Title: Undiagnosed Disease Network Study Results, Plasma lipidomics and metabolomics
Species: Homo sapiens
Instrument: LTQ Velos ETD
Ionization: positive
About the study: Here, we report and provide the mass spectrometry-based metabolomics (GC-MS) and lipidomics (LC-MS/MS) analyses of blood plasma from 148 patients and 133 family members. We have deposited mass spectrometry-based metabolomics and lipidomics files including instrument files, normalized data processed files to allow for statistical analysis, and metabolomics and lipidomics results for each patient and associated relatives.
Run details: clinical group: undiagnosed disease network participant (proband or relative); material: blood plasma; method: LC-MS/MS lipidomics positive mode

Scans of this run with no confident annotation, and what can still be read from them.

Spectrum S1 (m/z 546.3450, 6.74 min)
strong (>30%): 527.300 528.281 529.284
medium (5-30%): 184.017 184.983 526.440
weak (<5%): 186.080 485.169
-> Ion formula probably C28H51NO7P+. What was isolated is the M+2 isotope of that ion.

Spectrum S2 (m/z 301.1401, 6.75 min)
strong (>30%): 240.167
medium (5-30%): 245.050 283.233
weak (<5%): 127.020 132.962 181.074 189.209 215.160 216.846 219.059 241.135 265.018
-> Ion formula probably C16H22NaO4+. A better scan would help confirm this. Some main peaks are unassigned, so the spectrum may be mixed.

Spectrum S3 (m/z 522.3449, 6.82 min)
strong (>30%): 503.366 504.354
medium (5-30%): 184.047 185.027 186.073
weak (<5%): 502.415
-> Ion formula probably C26H51NO7P+. What was isolated is the M+2 isotope of that ion.

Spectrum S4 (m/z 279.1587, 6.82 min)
strong (>30%): 149.023 [C8H5O3+]
weak (<5%): 184.073 240.100
-> [M+H]+ of C16H22O4; a weak lead is Dibutyl phthalate, CCCCOC(=O)c1ccccc1C(=O)OCCCC or something close to it. Likely class: Benzene and substituted derivatives.
Structure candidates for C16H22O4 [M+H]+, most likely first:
  52% Dibutyl phthalate, CCCCOC(=O)c1ccccc1C(=O)OCCCC
  7% Diisobutyl phthalate, CC(C)COC(=O)c1ccccc1C(=O)OCC(C)C
  5% MEHP, CCCCC(CC)COC(=O)c1ccccc1C(=O)O
  36% not listed

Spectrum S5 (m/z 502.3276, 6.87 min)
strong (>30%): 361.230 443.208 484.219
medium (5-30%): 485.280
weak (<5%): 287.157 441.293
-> Ion formula probably C26H49NO6P+. A better scan would help confirm this. Some main peaks are unassigned, so the spectrum may be mixed.

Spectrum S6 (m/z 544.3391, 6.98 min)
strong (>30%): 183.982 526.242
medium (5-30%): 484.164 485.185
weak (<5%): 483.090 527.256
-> The ion is C28H51NO7P+. A better scan would help confirm this. Some main peaks are unassigned, so the spectrum may be mixed.

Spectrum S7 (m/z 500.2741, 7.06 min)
strong (>30%): 457.233 [C21H39NaO7P+ loss of C2H5N]
medium (5-30%): 337.274 [C21H37O3+] 439.222 [C21H37NaO6P+ loss of C2H7NO]
weak (<5%): 120.966 145.998 195.003 377.267
-> A weak lead: LPE 18:2, C23H44NO7P, [M+Na]+.

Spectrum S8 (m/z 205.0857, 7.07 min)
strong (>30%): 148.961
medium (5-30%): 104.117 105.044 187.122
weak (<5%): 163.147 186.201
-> Ion formula probably C12H13O3+. A better scan would help confirm this. Some main peaks are unassigned, so the spectrum may be mixed.

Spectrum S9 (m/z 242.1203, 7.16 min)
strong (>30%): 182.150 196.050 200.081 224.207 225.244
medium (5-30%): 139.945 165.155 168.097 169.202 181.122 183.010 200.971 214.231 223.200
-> Ion formula probably C12H20NO2S+. A better scan would help confirm this. Some main peaks are unassigned, so the spectrum may be mixed.

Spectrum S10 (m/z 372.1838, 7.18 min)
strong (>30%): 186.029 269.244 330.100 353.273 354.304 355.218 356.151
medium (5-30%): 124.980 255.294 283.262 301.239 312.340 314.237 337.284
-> No formula scored well. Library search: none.

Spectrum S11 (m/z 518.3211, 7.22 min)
strong (>30%): 146.982 [C2H5NaO4P+] 313.274 [C19H37O3+] 459.249 [C21H41NaO7P+ loss of C3H9N]
medium (5-30%): 518.323 [C24H50NNaO7P+ (precursor)]
weak (<5%): 335.256
-> A weak lead: LPC 16:0, C24H50NO7P, [M+Na]+.

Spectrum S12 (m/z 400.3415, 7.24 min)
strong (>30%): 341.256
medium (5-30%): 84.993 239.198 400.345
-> The ion is C23H46NO4+. A better scan would help confirm this.

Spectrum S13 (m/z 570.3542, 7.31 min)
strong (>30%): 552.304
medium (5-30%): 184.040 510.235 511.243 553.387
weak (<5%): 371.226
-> The ion is C30H53NO7P+. A better scan would help confirm this. Some main peaks are unassigned, so the spectrum may be mixed.

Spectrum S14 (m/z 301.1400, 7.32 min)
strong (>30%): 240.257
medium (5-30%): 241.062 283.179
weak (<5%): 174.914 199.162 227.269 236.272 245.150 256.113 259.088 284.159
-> The ion is C16H22NaO4+. Another ion of the same compound would help confirm this. Some main peaks are unassigned, so the spectrum may be mixed.

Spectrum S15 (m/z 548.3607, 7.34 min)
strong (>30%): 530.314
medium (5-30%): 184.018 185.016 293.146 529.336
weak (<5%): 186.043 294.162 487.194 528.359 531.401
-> Ion formula probably C28H53NO7P+. What was isolated is the M+2 isotope of that ion.

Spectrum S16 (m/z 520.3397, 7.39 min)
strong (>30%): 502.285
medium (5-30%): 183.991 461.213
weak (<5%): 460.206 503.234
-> The ion is C26H51NO7P+. A better scan would help confirm this. Some main peaks are unassigned, so the spectrum may be mixed.

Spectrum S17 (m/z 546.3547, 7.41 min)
strong (>30%): 104.107 [C5H14NO+] 184.073 [C5H15NO4P+]
medium (5-30%): 528.346 [C28H51NO6P+ loss of H2O] 546.356 [C28H53NO7P+ (precursor)]
weak (<5%): 146.982 258.110
-> Likely the lipid LPC 20:3 (C28H52NO7P, [M+H]+).

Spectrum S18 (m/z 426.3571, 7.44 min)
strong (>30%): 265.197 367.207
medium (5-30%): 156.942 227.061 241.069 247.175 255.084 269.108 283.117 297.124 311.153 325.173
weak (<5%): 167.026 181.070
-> Ion formula probably C25H48NO4+. A better scan would help confirm this. Some main peaks are unassigned, so the spectrum may be mixed.

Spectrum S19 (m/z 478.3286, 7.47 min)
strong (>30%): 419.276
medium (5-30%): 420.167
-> The ion is C24H49NO6P+. A better scan would help confirm this.

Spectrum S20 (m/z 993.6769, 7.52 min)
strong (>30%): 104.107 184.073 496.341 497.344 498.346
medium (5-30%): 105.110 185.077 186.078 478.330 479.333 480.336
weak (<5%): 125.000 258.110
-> Ion formula probably C48H101N2O14P2+. What was isolated is the M+2 isotope of that ion.

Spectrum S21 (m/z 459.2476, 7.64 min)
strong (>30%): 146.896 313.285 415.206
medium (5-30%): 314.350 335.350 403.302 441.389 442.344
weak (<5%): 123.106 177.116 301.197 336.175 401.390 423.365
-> Ion formula probably C21H41NaO7P+. A better scan would help confirm this. Some main peaks are unassigned, so the spectrum may be mixed.

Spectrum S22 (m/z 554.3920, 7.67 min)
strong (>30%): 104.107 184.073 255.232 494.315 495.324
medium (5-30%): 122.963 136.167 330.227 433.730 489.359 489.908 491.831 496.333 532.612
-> Ion formula probably C26H57N3O7P+. A better scan would help confirm this.

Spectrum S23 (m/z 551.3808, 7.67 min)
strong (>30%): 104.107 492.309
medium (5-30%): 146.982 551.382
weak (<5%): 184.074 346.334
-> Neutral losses: C3H9N to 492.309. Fragments with one fitting formula: 104.107 C5H14NO+. Possible markers: 104.107 (choline). No formula scored well. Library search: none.

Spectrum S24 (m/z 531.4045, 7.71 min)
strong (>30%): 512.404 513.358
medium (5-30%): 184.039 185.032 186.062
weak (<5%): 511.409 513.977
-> Ion formula probably C33H55O5+. A better scan would help confirm this. Some main peaks are unassigned, so the spectrum may be mixed.

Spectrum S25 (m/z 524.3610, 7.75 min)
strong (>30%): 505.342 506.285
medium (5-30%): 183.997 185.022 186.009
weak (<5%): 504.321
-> The ion is C26H53NO7P+. What was isolated is the M+2 isotope of that ion.

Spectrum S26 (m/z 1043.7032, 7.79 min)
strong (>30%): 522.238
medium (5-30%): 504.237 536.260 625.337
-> The ion is C52H105N2O14P2+. A better scan would help confirm this. Some main peaks are unassigned, so the spectrum may be mixed.

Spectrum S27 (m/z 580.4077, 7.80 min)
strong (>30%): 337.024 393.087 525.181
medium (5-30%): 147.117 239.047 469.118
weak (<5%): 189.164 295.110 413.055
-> Ion formula probably C28H59N3O7P+. A better scan would help confirm this. Some main peaks are unassigned, so the spectrum may be mixed.

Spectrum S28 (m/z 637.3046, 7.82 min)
strong (>30%): 525.180 [C25H35O8P2+] 581.243 [C29H43O8P2+ loss of C4H8]
medium (5-30%): 337.024 [C11H15O8P2+] 393.087 [C15H23O8P2+] 637.306 [C33H51O8P2+ (precursor)]
weak (<5%): 469.118
-> Ion formula probably C33H51O8P2+. Another ion of the same compound would help confirm this.

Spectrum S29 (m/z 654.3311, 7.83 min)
strong (>30%): 525.177 581.243 [C29H43O8P2+ loss of C4H11N] 637.306 [C33H51O8P2+ loss of NH3]
medium (5-30%): 393.089 469.080
weak (<5%): 123.932 126.839 234.835 257.021 337.010 425.312 445.281 511.424 561.293
-> Ion formula probably C33H54NO8P2+.
Structure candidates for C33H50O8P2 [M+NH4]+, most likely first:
  33% CC(C)(C)c1ccc(OP2(=O)OCC3(CO2)COP(=O)(Oc2ccc(C(C)(C)C)cc2C(C)(C)C)OC3)c(C(C)(C)C)c1
  67% not listed
